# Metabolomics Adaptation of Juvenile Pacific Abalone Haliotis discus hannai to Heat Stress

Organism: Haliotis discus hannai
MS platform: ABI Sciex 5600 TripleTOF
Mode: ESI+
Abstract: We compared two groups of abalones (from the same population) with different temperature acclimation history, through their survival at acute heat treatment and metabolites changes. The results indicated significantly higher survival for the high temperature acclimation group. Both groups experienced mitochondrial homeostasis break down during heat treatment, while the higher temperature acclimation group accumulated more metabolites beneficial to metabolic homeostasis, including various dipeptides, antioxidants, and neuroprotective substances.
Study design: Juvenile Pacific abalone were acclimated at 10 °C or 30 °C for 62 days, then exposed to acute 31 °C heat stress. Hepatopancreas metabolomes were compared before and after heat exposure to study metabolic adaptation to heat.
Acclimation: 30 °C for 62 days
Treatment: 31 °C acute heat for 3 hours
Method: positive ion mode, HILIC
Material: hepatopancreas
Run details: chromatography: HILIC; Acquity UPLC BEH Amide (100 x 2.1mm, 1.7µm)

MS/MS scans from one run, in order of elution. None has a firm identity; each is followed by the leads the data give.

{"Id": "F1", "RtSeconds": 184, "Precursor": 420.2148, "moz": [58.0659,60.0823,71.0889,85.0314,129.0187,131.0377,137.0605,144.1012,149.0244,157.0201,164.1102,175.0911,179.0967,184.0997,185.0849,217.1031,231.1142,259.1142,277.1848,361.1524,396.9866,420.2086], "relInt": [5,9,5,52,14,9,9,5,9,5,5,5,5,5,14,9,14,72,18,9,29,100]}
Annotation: Low-mass fragments fit 60.0823 C3H10N+, 58.0659 C3H8N+. No confident formula. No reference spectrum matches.

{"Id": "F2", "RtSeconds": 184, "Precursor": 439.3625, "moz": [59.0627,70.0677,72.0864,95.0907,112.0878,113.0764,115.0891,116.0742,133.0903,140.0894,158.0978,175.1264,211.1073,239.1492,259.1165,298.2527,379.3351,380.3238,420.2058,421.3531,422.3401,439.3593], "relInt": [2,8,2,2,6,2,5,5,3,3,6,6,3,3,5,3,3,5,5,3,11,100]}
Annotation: Precursor loses NH3 to 422.3401. Low-mass fragments fit 158.0978 C11H12N+. No confident formula. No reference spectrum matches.

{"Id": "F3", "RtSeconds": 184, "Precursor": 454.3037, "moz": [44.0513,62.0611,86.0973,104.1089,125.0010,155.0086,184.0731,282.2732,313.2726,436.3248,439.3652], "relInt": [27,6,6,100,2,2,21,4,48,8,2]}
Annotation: Low-mass fragments fit 104.1089 C5H14NO+, 86.0973 C5H12N+, 62.0611 C2H8NO+, 44.0513 C2H6N+. Commonly read as 104.1089 (choline), though other structures fit. No confident formula. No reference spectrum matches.

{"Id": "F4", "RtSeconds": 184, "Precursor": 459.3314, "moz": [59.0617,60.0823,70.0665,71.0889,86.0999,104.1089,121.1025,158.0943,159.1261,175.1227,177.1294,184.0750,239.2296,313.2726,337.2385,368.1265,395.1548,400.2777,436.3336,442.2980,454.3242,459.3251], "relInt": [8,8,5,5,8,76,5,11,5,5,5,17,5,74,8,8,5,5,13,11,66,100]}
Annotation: Low-mass fragments fit 121.1025 C9H13+, 104.1089 C5H14NO+, 70.0665 C4H8N+, 60.0823 C3H10N+, 59.0617 C2H7N2+. Commonly read as 104.1089 (choline), though other structures fit. No confident formula. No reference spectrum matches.

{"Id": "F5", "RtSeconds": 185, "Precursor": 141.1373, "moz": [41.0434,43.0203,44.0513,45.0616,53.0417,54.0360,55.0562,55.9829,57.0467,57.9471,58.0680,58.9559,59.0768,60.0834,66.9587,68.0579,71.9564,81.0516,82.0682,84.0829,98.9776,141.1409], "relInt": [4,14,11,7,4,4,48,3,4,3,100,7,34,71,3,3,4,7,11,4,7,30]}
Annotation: No confident formula. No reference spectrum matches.

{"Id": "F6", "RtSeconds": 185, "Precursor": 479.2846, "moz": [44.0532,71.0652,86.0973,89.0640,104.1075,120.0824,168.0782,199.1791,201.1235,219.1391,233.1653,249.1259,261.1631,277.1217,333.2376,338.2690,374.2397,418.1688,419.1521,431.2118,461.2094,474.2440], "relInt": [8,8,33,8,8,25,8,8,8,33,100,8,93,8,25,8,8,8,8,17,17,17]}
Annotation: Low-mass fragments fit 120.0824 C8H10N+, 104.1075 C5H14NO+, 86.0973 C5H12N+. Commonly read as 120.0824 (phenylalanine immonium), 86.0973 (leucine or isoleucine immonium), though other structures fit. No confident formula. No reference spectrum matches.

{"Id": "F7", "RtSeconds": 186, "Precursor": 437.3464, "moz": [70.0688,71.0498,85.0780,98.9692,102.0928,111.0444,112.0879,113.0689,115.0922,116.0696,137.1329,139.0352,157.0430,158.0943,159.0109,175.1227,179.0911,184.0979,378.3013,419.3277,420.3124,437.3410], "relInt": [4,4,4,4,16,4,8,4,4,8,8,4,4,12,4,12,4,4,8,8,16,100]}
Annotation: Low-mass fragments fit 85.0780 C4H9N2+. Ranked ion formulas (unconfirmed): C24H45N4O3+ 0.17. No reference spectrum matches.

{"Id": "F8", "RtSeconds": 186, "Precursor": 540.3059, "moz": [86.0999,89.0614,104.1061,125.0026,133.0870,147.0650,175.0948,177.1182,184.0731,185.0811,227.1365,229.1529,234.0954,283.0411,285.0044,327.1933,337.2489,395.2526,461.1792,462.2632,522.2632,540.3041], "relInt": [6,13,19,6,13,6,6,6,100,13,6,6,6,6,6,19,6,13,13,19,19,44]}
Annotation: Ion formula probably C28H47NO7P+.
Peak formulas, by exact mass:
462.2632 C22H41NO7P+ loss of C6H6
327.1933 C14H32O6P+
234.0954 C16H12NO+
185.0811 C9H13O4+
184.0731 C5H15NO4P+
147.0650 C6H11O4+

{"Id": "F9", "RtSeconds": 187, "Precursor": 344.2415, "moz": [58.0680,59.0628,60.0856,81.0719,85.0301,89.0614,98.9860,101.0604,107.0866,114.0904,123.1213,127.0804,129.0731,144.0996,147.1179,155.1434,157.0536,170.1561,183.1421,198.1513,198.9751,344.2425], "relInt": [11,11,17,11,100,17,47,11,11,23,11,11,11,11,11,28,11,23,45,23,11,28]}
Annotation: Ion formula probably C18H34NO5+.

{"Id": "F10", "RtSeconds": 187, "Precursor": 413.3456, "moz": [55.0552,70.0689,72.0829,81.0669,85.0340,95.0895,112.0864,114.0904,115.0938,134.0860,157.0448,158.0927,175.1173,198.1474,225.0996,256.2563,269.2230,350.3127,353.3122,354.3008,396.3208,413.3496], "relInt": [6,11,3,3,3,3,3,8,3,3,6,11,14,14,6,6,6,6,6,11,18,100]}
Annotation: Ion formula probably C22H45N4O3+.

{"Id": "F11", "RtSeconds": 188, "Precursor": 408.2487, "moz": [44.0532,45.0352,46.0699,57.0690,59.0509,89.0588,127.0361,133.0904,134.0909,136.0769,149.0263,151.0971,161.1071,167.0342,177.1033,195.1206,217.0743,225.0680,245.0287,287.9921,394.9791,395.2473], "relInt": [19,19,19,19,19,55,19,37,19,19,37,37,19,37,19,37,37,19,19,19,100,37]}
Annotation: Low-mass fragments fit 59.0509 C3H7O+, 57.0690 C4H9+, 45.0352 C2H5O+. No confident formula. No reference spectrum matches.

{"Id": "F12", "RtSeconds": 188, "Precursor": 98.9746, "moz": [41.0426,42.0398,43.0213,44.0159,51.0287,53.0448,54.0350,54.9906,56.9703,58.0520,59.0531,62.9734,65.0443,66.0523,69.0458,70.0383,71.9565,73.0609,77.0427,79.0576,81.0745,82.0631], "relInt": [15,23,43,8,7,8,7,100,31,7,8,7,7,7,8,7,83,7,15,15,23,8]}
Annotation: No confident formula. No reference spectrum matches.

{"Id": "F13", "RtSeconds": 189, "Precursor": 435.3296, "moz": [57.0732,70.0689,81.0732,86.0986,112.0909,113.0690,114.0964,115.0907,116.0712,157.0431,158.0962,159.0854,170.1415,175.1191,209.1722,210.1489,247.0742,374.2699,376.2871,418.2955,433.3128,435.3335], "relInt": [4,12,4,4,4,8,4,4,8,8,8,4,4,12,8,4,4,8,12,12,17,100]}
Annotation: Ion formula probably C22H44N4NaO3+. This ion alone may not settle the call.

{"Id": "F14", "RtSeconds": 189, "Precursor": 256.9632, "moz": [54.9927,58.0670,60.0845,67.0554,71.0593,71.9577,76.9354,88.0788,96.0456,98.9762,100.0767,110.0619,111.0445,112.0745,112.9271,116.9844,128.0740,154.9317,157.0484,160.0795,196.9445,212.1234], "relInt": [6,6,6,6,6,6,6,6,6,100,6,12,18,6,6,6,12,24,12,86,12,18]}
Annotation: Precursor loses C2H4O2 to 196.9445. No confident formula. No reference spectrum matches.

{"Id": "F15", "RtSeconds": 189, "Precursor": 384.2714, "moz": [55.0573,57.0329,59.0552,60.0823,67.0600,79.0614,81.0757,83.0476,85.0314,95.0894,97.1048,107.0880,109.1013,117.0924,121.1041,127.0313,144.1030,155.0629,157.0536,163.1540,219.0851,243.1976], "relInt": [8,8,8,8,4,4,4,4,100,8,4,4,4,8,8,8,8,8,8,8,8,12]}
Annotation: Ion formula probably C21H38NO5+. This spectrum alone may not be enough to confirm it. Much of the strong signal is not assigned to this ion.
